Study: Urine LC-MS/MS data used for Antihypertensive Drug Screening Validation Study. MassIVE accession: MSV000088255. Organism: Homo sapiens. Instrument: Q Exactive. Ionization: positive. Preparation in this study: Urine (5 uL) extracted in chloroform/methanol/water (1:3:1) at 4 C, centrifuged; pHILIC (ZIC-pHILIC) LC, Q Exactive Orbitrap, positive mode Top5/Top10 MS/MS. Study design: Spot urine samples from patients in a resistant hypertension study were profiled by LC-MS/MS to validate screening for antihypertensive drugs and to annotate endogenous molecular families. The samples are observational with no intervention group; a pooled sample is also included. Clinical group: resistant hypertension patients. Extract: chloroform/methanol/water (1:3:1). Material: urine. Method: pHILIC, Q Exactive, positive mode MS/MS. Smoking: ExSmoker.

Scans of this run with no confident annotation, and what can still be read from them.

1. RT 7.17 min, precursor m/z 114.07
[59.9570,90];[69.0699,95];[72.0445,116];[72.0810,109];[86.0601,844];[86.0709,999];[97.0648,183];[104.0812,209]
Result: Not annotated.

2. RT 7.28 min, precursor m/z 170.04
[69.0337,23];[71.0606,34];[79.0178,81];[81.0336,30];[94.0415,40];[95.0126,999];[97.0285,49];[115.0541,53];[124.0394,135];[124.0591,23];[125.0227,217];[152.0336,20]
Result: Small ions: 95.0126 C5H3O2+, 79.0178 C5H3O+.

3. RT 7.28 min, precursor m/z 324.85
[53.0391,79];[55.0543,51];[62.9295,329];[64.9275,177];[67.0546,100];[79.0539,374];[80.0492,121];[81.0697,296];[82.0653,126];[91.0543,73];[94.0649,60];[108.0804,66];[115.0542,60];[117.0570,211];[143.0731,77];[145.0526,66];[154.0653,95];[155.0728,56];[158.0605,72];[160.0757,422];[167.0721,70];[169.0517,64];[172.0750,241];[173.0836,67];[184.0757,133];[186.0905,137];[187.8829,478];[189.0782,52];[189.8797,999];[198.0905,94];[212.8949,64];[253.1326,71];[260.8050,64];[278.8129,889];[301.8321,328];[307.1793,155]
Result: Likely inorganic or metal-containing ion. This scan alone may not settle the call. Confidence 0.78.
